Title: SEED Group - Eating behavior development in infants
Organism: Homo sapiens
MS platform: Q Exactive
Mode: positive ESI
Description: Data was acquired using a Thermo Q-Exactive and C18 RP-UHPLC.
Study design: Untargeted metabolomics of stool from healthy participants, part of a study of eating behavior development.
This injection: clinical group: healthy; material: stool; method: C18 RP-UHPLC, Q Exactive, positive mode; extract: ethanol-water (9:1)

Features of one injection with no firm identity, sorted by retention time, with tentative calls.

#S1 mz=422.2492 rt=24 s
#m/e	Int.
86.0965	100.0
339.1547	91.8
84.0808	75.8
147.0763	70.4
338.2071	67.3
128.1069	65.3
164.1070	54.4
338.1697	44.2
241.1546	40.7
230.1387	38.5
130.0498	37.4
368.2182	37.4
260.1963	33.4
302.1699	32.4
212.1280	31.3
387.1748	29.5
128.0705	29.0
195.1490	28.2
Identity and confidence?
Best ion formula, uncertain: C18H36N3O8+. This scan alone may not settle the call.
Peak formulas, by exact mass: m/z 84.0808 C5H10N+; m/z 86.0965 C5H12N+; m/z 128.0705 C6H10NO2+; m/z 128.1069 C7H14NO+; m/z 130.0498 C5H8NO3+; m/z 147.0763 C5H11N2O3+; m/z 164.1070 C10H14NO+; m/z 195.1490 C11H19N2O+; m/z 212.1280 C11H18NO3+; m/z 230.1387 C11H20NO4+; m/z 241.1546 C12H21N2O3+; m/z 260.1963 C12H26N3O3+; m/z 302.1699 C13H24N3O5+; m/z 338.1697 C16H24N3O5+ (loss of C2H12O3); m/z 338.2071 C17H28N3O4+ (loss of CH8O4); m/z 368.2182 C18H30N3O5+ (loss of 3 H2O)

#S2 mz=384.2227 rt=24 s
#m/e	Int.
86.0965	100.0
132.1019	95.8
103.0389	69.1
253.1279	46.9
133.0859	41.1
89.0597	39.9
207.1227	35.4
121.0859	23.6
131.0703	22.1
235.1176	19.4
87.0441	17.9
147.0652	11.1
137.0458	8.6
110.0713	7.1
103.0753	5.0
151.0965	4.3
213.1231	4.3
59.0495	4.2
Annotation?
Formula candidates: C16H34NO9+ (90% of fragment height). Under C16H34NO9+: main product ions: 253.1279 C10H21O7+, 235.1176 C10H19O6+, 207.1227 C9H19O5+, 151.0965 C6H15O4+, 147.0652 C6H11O4+, 131.0703 C6H11O3+, 121.0859 C5H13O3+, 103.0753 C5H11O2+, 103.0389 C4H7O3+, 89.0597 C4H9O2+, 87.0441 C4H7O2+, 59.0495 C3H7O+.

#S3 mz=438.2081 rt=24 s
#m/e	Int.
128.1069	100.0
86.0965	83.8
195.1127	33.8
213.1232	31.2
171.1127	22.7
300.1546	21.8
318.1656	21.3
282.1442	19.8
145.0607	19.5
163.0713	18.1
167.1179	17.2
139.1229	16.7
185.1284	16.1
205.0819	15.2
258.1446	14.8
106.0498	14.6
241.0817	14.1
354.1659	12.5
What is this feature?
C17H32N3O10+; most likely C17H31N3O10 as [M+H]+. No structure assigned. This scan alone may not settle the call.
Peak formulas, by exact mass: m/z 86.0965 C5H12N+; m/z 106.0498 C3H8NO3+; m/z 128.1069 C7H14NO+; m/z 139.1229 C8H15N2+; m/z 145.0607 C5H9N2O3+; m/z 163.0713 C5H11N2O4+; m/z 167.1179 C9H15N2O+; m/z 171.1127 C8H15N2O2+; m/z 185.1284 C9H17N2O2+; m/z 195.1127 C10H15N2O2+; m/z 205.0819 C7H13N2O5+; m/z 213.1232 C10H17N2O3+; m/z 258.1446 C11H20N3O4+; m/z 300.1546 C13H22N3O5+; m/z 318.1656 C13H24N3O6+; m/z 354.1659 C16H24N3O6+ (loss of CH8O4)

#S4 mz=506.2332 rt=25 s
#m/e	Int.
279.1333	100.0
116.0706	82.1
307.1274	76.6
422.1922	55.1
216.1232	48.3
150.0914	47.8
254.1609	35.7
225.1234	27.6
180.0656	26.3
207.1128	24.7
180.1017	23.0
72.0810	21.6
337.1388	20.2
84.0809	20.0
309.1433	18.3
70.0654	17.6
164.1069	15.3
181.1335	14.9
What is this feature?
Best ion formula, uncertain: C21H36N3O11+. This scan alone may not settle the call.
Peak formulas, by exact mass: m/z 70.0654 C4H8N+; m/z 72.0810 C4H10N+; m/z 84.0809 C5H10N+; m/z 116.0706 C5H10NO2+; m/z 150.0914 C9H12NO+; m/z 164.1069 C10H14NO+; m/z 180.0656 C9H10NO3+; m/z 180.1017 C10H14NO2+; m/z 181.1335 C10H17N2O+; m/z 207.1128 C11H15N2O2+; m/z 216.1232 C10H18NO4+; m/z 225.1234 C11H17N2O3+; m/z 254.1609 C10H24NO6+; m/z 279.1333 C14H19N2O4+; m/z 309.1433 C15H21N2O5+; m/z 422.1922 C20H28N3O7+ (loss of CH8O4)

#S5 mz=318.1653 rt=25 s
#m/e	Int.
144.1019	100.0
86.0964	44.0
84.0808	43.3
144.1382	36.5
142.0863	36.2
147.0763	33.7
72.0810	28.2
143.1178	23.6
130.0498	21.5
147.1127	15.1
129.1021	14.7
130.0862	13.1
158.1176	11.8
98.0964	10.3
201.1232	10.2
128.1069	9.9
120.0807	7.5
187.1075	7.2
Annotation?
C13H24N3O6+; most likely C13H23N3O6 as [M+H]+. No structure assigned. Class: Carboxylic acids and derivatives.
Peak formulas, by exact mass: m/z 72.0810 C4H10N+; m/z 84.0808 C5H10N+; m/z 86.0964 C5H12N+; m/z 98.0964 C6H12N+; m/z 120.0807 C8H10N+; m/z 128.1069 C7H14NO+; m/z 129.1021 C6H13N2O+; m/z 130.0498 C5H8NO3+; m/z 130.0862 C6H12NO2+; m/z 142.0863 C7H12NO2+; m/z 143.1178 C7H15N2O+; m/z 144.1019 C7H14NO2+; m/z 144.1382 C8H18NO+; m/z 147.0763 C5H11N2O3+; m/z 147.1127 C6H15N2O2+; m/z 158.1176 C8H16NO2+; m/z 187.1075 C8H15N2O3+; m/z 201.1232 C9H17N2O3+

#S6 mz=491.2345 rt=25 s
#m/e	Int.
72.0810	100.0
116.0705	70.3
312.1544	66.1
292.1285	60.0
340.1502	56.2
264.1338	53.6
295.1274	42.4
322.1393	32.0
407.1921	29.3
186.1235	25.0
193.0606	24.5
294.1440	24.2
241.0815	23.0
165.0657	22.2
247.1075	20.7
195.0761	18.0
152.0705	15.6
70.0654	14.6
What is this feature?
Best ion formula, uncertain: C20H35N4O10+.
Peak formulas, by exact mass: m/z 70.0654 C4H8N+; m/z 72.0810 C4H10N+; m/z 116.0705 C5H10NO2+; m/z 152.0705 C8H10NO2+; m/z 165.0657 C8H9N2O2+; m/z 186.1235 C8H16N3O2+; m/z 193.0606 C9H9N2O3+; m/z 195.0761 C9H11N2O3+; m/z 241.0815 C10H13N2O5+; m/z 247.1075 C13H15N2O3+; m/z 264.1338 C13H18N3O3+; m/z 294.1440 C14H20N3O4+; m/z 295.1274 C14H19N2O5+; m/z 312.1544 C14H22N3O5+; m/z 322.1393 C17H22O6+•; m/z 340.1502 C15H22N3O6+
Candidates for C20H34N4O10 [M+H]+, with the chance of each: 0.15 CC(C)C(NC(=O)C(CC(N)=O)NCC(=O)C(O)C(O)C(O)CO)C(=O)N1CCCC1C(=O)O (in silico); 0.85 other

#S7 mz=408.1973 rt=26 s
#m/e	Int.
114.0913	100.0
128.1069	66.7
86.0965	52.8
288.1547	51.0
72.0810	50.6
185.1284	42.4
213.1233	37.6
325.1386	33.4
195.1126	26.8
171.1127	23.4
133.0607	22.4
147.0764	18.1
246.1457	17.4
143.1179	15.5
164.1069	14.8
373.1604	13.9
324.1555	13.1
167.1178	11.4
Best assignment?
C16H30N3O9+; most likely C16H29N3O9 as [M+H]+. No structure assigned.
Peak formulas, by exact mass: m/z 72.0810 C4H10N+; m/z 86.0965 C5H12N+; m/z 114.0913 C6H12NO+; m/z 128.1069 C7H14NO+; m/z 133.0607 C4H9N2O3+; m/z 143.1179 C7H15N2O+; m/z 147.0764 C5H11N2O3+; m/z 164.1069 C10H14NO+; m/z 167.1178 C9H15N2O+; m/z 171.1127 C8H15N2O2+; m/z 185.1284 C9H17N2O2+; m/z 195.1126 C10H15N2O2+; m/z 213.1233 C10H17N2O3+; m/z 288.1547 C12H22N3O5+; m/z 324.1555 C15H22N3O5+ (loss of CH8O4); m/z 325.1386 C15H21N2O6+ (loss of CH9NO3); m/z 373.1604 C16H25N2O8+ (loss of H2O + NH3)

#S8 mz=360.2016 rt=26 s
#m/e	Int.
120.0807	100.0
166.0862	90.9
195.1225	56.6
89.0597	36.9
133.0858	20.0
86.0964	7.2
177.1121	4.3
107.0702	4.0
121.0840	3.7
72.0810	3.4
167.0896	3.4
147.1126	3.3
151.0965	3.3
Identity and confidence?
Formula candidates: C17H30NO7+ (85% of fragment height). Under C17H30NO7+: fragment formulas: 195.1225 C8H19O5+, 177.1121 C8H17O4+, 166.0862 C9H12NO2+, 89.0597 C4H9O2+.

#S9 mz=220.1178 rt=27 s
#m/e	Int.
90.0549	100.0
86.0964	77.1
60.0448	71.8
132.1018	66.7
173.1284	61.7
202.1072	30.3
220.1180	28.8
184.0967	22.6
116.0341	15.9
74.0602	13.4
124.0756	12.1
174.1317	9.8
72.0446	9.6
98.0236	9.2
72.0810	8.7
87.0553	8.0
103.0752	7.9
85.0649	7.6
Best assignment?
[M+H]+ of C9H17NO5, probably pantothenic acid, CC(C)(CO)C(O)C(=O)NCCC(=O)O.
Peak formulas, by exact mass: m/z 60.0448 C2H6NO+; m/z 72.0446 C3H6NO+; m/z 72.0810 C4H10N+; m/z 74.0602 C3H8NO+; m/z 85.0649 C5H9O+; m/z 86.0964 C5H12N+; m/z 90.0549 C3H8NO2+; m/z 98.0236 C4H4NO2+; m/z 103.0752 C5H11O2+ (*C(O)C(C)(C)CO); m/z 116.0341 C4H6NO3+ (*C(=O)NCCC(=O)O); m/z 124.0756 C7H10NO+ (loss of C2H8O4); m/z 132.1018 C6H14NO2+ (loss of C3H4O3); m/z 184.0967 C9H14NO3+ (loss of 2 H2O); m/z 202.1072 C9H16NO4+ (loss of H2O); m/z 220.1180 C9H18NO5+ precursor
Candidates for C9H17NO5 [M+H]+, with the chance of each: 0.83 pantothenic acid, CC(C)(CO)C(O)C(=O)NCCC(=O)O; 0.17 other

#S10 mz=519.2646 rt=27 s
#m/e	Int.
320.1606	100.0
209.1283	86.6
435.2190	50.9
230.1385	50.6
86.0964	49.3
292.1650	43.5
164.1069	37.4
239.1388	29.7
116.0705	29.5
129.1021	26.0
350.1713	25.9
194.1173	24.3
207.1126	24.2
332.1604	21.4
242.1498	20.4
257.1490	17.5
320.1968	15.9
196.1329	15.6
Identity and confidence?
Best ion formula, uncertain: C22H39N4O10+. Another ion of the same compound would help confirm this.
Peak formulas, by exact mass: m/z 86.0964 C5H12N+; m/z 116.0705 C5H10NO2+; m/z 129.1021 C6H13N2O+; m/z 164.1069 C10H14NO+; m/z 194.1173 C11H16NO2+; m/z 196.1329 C11H18NO2+; m/z 207.1126 C11H15N2O2+; m/z 209.1283 C11H17N2O2+; m/z 230.1385 C11H20NO4+; m/z 239.1388 C12H19N2O3+; m/z 242.1498 C11H20N3O3+; m/z 257.1490 C12H21N2O4+; m/z 292.1650 C15H22N3O3+; m/z 320.1606 C18H24O5+•; m/z 320.1968 C17H26N3O3+; m/z 332.1604 C19H24O5+•; m/z 350.1713 C19H26O6+•; m/z 435.2190 C18H33N3O9+•

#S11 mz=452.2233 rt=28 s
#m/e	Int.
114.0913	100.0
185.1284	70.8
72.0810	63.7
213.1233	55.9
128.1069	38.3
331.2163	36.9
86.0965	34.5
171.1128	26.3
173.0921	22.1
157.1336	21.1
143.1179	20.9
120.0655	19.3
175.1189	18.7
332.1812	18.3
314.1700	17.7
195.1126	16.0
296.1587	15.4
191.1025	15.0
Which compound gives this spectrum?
C18H34N3O10+; most likely C18H33N3O10 as [M+H]+. No structure assigned. This scan alone may not settle the call.
Peak formulas, by exact mass: m/z 72.0810 C4H10N+; m/z 86.0965 C5H12N+; m/z 114.0913 C6H12NO+; m/z 120.0655 C4H10NO3+; m/z 128.1069 C7H14NO+; m/z 143.1179 C7H15N2O+; m/z 157.1336 C8H17N2O+; m/z 171.1128 C8H15N2O2+; m/z 173.0921 C7H13N2O3+; m/z 185.1284 C9H17N2O2+; m/z 191.1025 C7H15N2O4+; m/z 195.1126 C10H15N2O2+; m/z 213.1233 C10H17N2O3+; m/z 314.1700 C14H24N3O5+; m/z 332.1812 C14H26N3O6+

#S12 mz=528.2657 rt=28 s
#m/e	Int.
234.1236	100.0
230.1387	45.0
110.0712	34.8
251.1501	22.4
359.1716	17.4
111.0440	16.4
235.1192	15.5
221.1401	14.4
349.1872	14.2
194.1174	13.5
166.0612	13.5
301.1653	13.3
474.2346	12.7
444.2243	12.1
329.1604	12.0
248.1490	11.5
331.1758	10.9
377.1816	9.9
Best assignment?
C23H38N5O9+; most likely C23H37N5O9 as [M+H]+. No structure assigned.
Peak formulas, by exact mass: m/z 110.0712 C5H8N3+; m/z 111.0440 C6H7O2+; m/z 166.0612 C7H8N3O2+; m/z 194.1174 C11H16NO2+; m/z 221.1401 C11H17N4O+; m/z 234.1236 C12H16N3O2+; m/z 235.1192 C11H15N4O2+; m/z 248.1490 C11H22NO5+; m/z 329.1604 C16H25O7+; m/z 359.1716 C17H27O8+; m/z 474.2346 C23H32N5O6+ (loss of 3 H2O)
Candidates for C23H37N5O9 [M+H]+, with the chance of each: 0.17 CC(C)CC(NCC(=O)C(O)C(O)C(O)CO)C(=O)NC(Cc1cnc[nH]1)C(=O)N1CCCC1C(=O)O (in silico); 0.03 CCC(C)C(NCC(=O)C(O)C(O)C(O)CO)C(=O)NC(Cc1cnc[nH]1)C(=O)N1CCCC1C(=O)O (in silico); 0.80 other

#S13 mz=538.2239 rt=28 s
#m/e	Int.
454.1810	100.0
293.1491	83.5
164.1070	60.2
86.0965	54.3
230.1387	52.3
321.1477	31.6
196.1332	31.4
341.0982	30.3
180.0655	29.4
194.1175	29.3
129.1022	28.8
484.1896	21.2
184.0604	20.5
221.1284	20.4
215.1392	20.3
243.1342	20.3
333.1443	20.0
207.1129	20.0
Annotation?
Small ions: 164.1070 C10H14NO+, 129.1022 C6H13N2O+, 86.0965 C5H12N+.

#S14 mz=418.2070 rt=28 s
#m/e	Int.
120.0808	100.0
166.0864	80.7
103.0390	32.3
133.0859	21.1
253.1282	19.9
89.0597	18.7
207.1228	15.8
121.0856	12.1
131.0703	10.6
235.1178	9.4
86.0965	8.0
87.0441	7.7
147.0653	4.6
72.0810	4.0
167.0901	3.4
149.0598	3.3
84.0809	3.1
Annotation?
Formula candidates: C19H32NO9+ (95% of fragment height). Under C19H32NO9+: fragment formulas: 253.1282 C10H21O7+, 235.1178 C10H19O6+, 207.1228 C9H19O5+, 166.0864 C9H12NO2+, 147.0653 C6H11O4+, 131.0703 C6H11O3+, 103.0390 C4H7O3+, 89.0597 C4H9O2+, 87.0441 C4H7O2+.

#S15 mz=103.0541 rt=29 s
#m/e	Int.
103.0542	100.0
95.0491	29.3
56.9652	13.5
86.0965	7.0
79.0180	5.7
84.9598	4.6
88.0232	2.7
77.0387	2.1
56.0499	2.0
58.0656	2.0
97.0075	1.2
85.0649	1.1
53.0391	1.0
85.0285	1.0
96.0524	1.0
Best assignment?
Small ions: 77.0387 C6H5+.

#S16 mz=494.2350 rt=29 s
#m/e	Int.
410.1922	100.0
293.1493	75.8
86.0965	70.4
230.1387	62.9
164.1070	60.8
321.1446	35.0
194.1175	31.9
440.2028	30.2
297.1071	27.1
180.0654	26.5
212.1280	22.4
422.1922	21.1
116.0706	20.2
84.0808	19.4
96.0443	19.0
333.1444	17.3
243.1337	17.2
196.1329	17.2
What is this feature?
Best ion formula, uncertain: C20H36N3O11+.
Peak formulas, by exact mass: m/z 84.0808 C5H10N+; m/z 86.0965 C5H12N+; m/z 96.0443 C5H6NO+; m/z 116.0706 C5H10NO2+; m/z 164.1070 C10H14NO+; m/z 180.0654 C9H10NO3+; m/z 194.1175 C11H16NO2+; m/z 196.1329 C11H18NO2+; m/z 212.1280 C11H18NO3+; m/z 230.1387 C11H20NO4+; m/z 243.1337 C11H19N2O4+; m/z 333.1444 C17H21N2O5+; m/z 410.1922 C19H28N3O7+ (loss of CH8O4); m/z 422.1922 C20H28N3O7+ (loss of H8O4); m/z 440.2028 C20H30N3O8+ (loss of 3 H2O)

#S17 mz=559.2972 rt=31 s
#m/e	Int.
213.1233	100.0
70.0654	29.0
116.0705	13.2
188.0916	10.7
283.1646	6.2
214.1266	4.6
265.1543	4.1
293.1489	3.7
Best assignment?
Tentatively Histidinyl-Isoleucine, CCC(C)C(NC(=O)C(N)Cc1c[nH]cn1)C(=O)O or a related isomer (C12H20N4O3, [2M+Na]+). Another ion of the same compound would help confirm this.
Peak formulas, by exact mass: m/z 70.0654 C4H8N+; m/z 116.0705 C5H10NO2+; m/z 188.0916 C8H14NO4+; m/z 213.1233 C10H17N2O3+; m/z 265.1543 C14H21N2O3+

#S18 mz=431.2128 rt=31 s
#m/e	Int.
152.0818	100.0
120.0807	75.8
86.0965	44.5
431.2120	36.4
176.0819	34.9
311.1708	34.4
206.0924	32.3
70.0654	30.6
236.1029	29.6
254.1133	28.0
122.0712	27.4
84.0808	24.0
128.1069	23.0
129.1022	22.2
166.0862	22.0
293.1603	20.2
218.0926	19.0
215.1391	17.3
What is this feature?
The ion is C18H31N4O8+. This scan alone may not settle the call.
Peak formulas, by exact mass: m/z 70.0654 C4H8N+; m/z 84.0808 C5H10N+; m/z 86.0965 C5H12N+; m/z 120.0807 C8H10N+; m/z 122.0712 C6H8N3+; m/z 128.1069 C7H14NO+; m/z 129.1022 C6H13N2O+; m/z 152.0818 C7H10N3O+; m/z 166.0862 C9H12NO2+; m/z 176.0819 C9H10N3O+; m/z 206.0924 C10H12N3O2+; m/z 215.1391 C10H19N2O3+; m/z 218.0926 C11H12N3O2+; m/z 236.1029 C11H14N3O3+; m/z 254.1133 C11H16N3O4+; m/z 431.2120 C18H31N4O8+ precursor

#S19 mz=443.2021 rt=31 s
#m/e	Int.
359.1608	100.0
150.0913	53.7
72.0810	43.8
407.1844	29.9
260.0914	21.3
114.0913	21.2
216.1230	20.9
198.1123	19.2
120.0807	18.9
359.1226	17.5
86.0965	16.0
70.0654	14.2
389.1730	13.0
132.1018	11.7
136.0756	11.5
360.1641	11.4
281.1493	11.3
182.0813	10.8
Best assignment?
C20H31N2O9+; most likely C20H30N2O9 as [M+H]+. No structure assigned. Class: Carboxylic acids and derivatives.
Peak formulas, by exact mass: m/z 70.0654 C4H8N+; m/z 72.0810 C4H10N+; m/z 86.0965 C5H12N+; m/z 114.0913 C6H12NO+; m/z 120.0807 C8H10N+; m/z 132.1018 C6H14NO2+; m/z 136.0756 C8H10NO+; m/z 150.0913 C9H12NO+; m/z 182.0813 C9H12NO3+; m/z 198.1123 C10H16NO3+; m/z 216.1230 C10H18NO4+; m/z 281.1493 C14H21N2O4+; m/z 359.1226 C18H19N2O6+ (loss of C2H12O3); m/z 359.1608 C19H23N2O5+ (loss of CH8O4)
Candidates for C20H30N2O9 [M+H]+, with the chance of each: 0.10 CC(C)C(NCC1(O)OCC(O)C(O)C1O)C(=O)NC(Cc1ccc(O)cc1)C(=O)O; 0.06 CC(C)C(NCC(=O)C(O)C(O)C(O)CO)C(=O)NC(Cc1ccc(O)cc1)C(=O)O (in silico); 0.84 other

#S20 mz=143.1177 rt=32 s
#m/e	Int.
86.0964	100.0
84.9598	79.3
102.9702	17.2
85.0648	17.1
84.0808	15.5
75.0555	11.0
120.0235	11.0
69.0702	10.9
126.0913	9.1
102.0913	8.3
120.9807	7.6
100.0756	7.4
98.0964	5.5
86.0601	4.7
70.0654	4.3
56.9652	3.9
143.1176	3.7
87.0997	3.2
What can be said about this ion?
Best ion formula, uncertain: C7H15N2O+.
Peak formulas, by exact mass: m/z 69.0702 C5H9+ (loss of C2H6N2O); m/z 70.0654 C4H8N+ (loss of C3H7NO); m/z 75.0555 C2H7N2O+ (loss of C5H8); m/z 84.0808 C5H10N+ (loss of C2H5NO); m/z 85.0648 C5H9O+ (loss of C2H6N2); m/z 86.0601 C4H8NO+ (loss of C3H7N); m/z 86.0964 C5H12N+ (loss of C2H3NO); m/z 98.0964 C6H12N+ (loss of CH3NO); m/z 100.0756 C5H10NO+ (loss of C2H5N); m/z 102.0913 C5H12NO+ (loss of C2H3N); m/z 126.0913 C7H12NO+ (loss of NH3); m/z 143.1176 C7H15N2O+ precursor

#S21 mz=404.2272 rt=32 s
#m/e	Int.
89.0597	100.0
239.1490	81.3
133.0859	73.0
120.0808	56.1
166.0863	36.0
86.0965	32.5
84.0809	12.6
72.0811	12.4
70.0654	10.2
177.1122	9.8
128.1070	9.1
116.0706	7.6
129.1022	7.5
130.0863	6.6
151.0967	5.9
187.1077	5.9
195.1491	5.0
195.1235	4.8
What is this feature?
Formula candidates: C19H34NO8+ (89% of fragment height). Under C19H34NO8+: fragments: 239.1490 C10H23O6+, 195.1235 C8H19O5+, 177.1122 C8H17O4+, 166.0863 C9H12NO2+, 151.0967 C6H15O4+, 89.0597 C4H9O2+.

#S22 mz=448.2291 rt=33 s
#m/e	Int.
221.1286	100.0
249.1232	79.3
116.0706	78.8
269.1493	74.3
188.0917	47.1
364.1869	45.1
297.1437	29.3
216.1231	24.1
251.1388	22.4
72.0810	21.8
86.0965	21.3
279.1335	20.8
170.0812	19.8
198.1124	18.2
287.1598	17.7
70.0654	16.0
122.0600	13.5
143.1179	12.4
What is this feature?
C19H34N3O9+; most likely C19H33N3O9 as [M+H]+. No structure assigned.
Peak formulas, by exact mass: m/z 70.0654 C4H8N+; m/z 72.0810 C4H10N+; m/z 86.0965 C5H12N+; m/z 116.0706 C5H10NO2+; m/z 122.0600 C7H8NO+; m/z 143.1179 C7H15N2O+; m/z 170.0812 C8H12NO3+; m/z 188.0917 C8H14NO4+; m/z 198.1124 C10H16NO3+; m/z 216.1231 C10H18NO4+; m/z 221.1286 C12H17N2O2+; m/z 251.1388 C13H19N2O3+; m/z 269.1493 C13H21N2O4+; m/z 287.1598 C13H23N2O5+; m/z 297.1437 C14H21N2O5+; m/z 364.1869 C18H26N3O5+ (loss of CH8O4)
Candidates for C19H33N3O9 [M+H]+, with the chance of each: 0.18 CC(NC(=O)C(NCC(=O)C(O)C(O)C(O)CO)C(C)C)C(=O)N1CCCC1C(=O)O (in silico); 0.82 other

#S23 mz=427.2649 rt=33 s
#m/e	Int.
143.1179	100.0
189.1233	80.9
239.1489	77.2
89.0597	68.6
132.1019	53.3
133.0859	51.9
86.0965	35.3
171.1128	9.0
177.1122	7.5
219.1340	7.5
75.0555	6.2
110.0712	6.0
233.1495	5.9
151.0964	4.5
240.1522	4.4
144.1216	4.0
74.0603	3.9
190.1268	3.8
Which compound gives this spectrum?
Small ions: 171.1128 C8H15N2O2+, 143.1179 C7H15N2O+, 132.1019 C6H14NO2+, 110.0712 C5H8N3+, 89.0597 C4H9O2+, 86.0965 C5H12N+, 75.0555 C2H7N2O+. Formula candidates: C18H39N2O9+ (90% of fragment height).

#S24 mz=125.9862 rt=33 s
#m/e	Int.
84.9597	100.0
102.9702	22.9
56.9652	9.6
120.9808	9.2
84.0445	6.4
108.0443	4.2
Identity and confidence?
Likely calcium adduct ion: CaC3H4NO2+.

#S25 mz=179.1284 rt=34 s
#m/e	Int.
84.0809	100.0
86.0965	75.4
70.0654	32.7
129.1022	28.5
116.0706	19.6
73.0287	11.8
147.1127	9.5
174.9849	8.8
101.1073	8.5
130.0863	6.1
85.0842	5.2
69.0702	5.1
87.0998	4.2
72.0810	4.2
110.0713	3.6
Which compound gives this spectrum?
Small ions: 101.1073 C5H13N2+, 86.0965 C5H12N+, 84.0809 C5H10N+, 70.0654 C4H8N+. Formula candidates: C9H15N4+ (50% of fragment height).
